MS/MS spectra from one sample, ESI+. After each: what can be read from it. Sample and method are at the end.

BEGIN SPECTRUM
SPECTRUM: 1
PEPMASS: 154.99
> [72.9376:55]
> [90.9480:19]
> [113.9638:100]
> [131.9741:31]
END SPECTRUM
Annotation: Likely inorganic or metal-containing ion. It comes off at 4.7 min.

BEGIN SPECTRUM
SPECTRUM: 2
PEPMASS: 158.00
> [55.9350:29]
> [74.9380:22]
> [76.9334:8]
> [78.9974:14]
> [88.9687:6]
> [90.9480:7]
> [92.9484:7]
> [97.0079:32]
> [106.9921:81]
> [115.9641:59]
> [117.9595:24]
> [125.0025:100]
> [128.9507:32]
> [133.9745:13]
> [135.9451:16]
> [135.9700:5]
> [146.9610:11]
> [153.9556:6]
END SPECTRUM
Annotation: Likely inorganic or metal-containing ion. It comes off at 4.8 min.

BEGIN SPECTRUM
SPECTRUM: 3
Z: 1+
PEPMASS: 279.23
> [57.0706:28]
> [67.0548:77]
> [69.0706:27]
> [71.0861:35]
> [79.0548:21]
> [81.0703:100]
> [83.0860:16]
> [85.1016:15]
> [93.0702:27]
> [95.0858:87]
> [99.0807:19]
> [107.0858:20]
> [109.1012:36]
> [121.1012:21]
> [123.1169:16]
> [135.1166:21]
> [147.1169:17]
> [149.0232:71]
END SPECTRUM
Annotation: Small ions: 147.1169 C11H15+, 135.1166 C10H15+, 123.1169 C9H15+, 121.1012 C9H13+, 109.1012 C8H13+, 99.0807 C6H11O+, 85.1016 C6H13+, 83.0860 C6H11+, 79.0548 C6H7+, 71.0861 C5H11+, 69.0706 C5H9+, 67.0548 C5H7+, 57.0706 C4H9+. It comes off at 4.8 min.

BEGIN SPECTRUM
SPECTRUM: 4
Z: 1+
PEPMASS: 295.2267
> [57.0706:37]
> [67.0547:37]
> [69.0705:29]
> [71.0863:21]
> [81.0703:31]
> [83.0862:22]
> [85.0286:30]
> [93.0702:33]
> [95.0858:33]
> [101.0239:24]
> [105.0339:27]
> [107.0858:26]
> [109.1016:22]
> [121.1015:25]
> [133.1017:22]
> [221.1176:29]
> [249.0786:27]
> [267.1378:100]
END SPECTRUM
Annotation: Small ions: 133.1017 C10H13+, 121.1015 C9H13+, 109.1016 C8H13+, 107.0858 C8H11+, 101.0239 C4H5O3+, 95.0858 C7H11+, 93.0702 C7H9+, 85.0286 C4H5O2+, 83.0862 C6H11+, 81.0703 C6H9+, 71.0863 C5H11+, 69.0705 C5H9+, 67.0547 C5H7+, 57.0706 C4H9+. It comes off at 4.8 min.

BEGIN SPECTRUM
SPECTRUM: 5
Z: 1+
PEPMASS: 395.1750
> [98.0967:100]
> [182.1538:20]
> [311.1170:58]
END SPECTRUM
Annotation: Small ions: 98.0967 C6H12N+. It comes off at 4.8 min.

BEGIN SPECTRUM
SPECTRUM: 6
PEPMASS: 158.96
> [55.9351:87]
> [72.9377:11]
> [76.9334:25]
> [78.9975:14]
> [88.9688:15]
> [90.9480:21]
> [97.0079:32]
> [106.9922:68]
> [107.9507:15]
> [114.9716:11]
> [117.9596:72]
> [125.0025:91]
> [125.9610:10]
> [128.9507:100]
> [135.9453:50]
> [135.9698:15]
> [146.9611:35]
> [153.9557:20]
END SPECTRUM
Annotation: Probably not a sample metabolite as such: calcium adduct ion, CaC4H2NO2Na+. It comes off at 4.8 min.

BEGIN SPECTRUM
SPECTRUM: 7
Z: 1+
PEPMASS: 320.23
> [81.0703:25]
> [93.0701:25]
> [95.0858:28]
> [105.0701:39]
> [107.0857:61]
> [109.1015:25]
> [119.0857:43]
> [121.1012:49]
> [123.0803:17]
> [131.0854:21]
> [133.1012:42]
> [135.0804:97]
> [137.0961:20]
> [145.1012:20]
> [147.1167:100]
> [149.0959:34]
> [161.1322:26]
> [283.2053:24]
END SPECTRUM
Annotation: Tentative composition C20H31O3+. What was isolated is the M+1 isotope of that ion. It comes off at 4.8 min.

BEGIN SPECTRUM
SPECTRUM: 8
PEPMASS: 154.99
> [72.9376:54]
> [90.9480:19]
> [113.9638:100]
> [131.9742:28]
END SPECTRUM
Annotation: Likely inorganic or metal-containing ion. It comes off at 4.8 min.

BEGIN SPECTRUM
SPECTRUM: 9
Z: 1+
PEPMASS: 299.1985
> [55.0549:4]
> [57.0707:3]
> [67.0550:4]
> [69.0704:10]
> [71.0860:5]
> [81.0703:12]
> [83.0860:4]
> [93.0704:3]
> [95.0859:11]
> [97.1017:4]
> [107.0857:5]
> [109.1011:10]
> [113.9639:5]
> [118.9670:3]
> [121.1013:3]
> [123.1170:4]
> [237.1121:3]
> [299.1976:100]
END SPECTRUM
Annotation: Small ions: 123.1170 C9H15+, 121.1013 C9H13+, 109.1011 C8H13+, 107.0857 C8H11+, 97.1017 C7H13+, 95.0859 C7H11+, 93.0704 C7H9+, 83.0860 C6H11+, 81.0703 C6H9+, 71.0860 C5H11+, 69.0704 C5H9+, 67.0550 C5H7+, 55.0549 C4H7+. It comes off at 4.8 min.

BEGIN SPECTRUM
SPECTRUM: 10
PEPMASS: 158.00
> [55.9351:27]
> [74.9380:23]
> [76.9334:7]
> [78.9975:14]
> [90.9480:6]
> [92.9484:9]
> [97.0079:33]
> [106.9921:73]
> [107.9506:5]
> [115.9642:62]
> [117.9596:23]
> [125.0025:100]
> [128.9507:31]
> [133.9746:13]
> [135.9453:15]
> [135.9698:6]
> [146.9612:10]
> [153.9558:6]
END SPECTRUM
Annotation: Likely inorganic or metal-containing ion. A better scan would help confirm this. It comes off at 4.8 min.

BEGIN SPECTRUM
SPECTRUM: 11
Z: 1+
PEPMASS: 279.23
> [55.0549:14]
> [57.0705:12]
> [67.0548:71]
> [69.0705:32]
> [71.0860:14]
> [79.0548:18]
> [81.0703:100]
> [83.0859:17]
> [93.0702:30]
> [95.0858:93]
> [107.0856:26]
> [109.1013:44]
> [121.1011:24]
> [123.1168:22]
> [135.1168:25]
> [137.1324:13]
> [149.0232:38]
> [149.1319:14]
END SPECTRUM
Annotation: Small ions: 137.1324 C10H17+, 135.1168 C10H15+, 123.1168 C9H15+, 121.1011 C9H13+, 109.1013 C8H13+, 107.0856 C8H11+, 83.0859 C6H11+, 79.0548 C6H7+, 71.0860 C5H11+, 69.0705 C5H9+, 67.0548 C5H7+, 57.0705 C4H9+, 55.0549 C4H7+. It comes off at 4.8 min.

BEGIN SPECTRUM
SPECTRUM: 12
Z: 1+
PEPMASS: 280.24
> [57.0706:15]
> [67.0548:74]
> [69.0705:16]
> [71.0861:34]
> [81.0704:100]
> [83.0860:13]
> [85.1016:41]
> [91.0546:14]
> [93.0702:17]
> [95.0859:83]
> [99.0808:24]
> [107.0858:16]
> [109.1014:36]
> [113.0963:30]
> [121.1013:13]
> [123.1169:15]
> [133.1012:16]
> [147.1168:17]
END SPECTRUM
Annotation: Small ions: 147.1168 C11H15+, 133.1012 C10H13+, 123.1169 C9H15+, 121.1013 C9H13+, 113.0963 C7H13O+, 109.1014 C8H13+, 107.0858 C8H11+, 99.0808 C6H11O+, 95.0859 C7H11+, 93.0702 C7H9+, 91.0546 C7H7+, 85.1016 C6H13+, 83.0860 C6H11+, 81.0704 C6H9+, 71.0861 C5H11+, 69.0705 C5H9+, 67.0548 C5H7+, 57.0706 C4H9+. It comes off at 4.8 min.

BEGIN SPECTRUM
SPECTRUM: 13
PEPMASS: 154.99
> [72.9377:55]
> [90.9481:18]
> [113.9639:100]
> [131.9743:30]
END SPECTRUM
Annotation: Likely inorganic or metal-containing ion. It comes off at 4.9 min.

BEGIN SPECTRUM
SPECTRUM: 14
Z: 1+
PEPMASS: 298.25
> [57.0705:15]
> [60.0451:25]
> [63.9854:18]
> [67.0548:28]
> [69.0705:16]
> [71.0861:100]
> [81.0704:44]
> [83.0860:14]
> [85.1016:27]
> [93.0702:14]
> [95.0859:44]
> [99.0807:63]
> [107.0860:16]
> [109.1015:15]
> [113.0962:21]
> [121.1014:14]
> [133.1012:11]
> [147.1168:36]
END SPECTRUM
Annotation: Small ions: 147.1168 C11H15+, 133.1012 C10H13+, 121.1014 C9H13+, 113.0962 C7H13O+, 109.1015 C8H13+, 107.0860 C8H11+, 99.0807 C6H11O+, 95.0859 C7H11+, 93.0702 C7H9+, 85.1016 C6H13+, 83.0860 C6H11+, 81.0704 C6H9+, 71.0861 C5H11+, 69.0705 C5H9+, 67.0548 C5H7+, 60.0451 C2H6NO+, 57.0705 C4H9+. It comes off at 4.9 min.

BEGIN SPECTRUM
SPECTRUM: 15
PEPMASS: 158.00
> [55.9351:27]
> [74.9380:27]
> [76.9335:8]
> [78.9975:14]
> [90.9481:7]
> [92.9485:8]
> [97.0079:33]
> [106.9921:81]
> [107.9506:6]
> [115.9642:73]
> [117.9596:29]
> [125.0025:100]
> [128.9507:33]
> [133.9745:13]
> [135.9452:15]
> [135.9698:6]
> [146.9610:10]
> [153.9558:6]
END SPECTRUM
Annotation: Likely inorganic or metal-containing ion. A better scan would help confirm this. It comes off at 4.9 min.

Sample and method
Organism or sample type: Euphorbiaceae
Mass spectrometer: Q-Exactive Plus
Study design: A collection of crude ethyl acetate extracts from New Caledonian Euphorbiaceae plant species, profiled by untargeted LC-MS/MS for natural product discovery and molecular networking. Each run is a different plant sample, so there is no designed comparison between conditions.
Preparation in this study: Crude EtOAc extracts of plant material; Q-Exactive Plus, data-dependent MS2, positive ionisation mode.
Sample: material: plant crude extract; extract: ethyl acetate; setting: New Caledonia; method: Q-Exactive Plus, ddMS2, positive mode
Dataset: New Caledonian Euphorbiaceae part1
Keywords: euphorbiaceae, new-caledonia
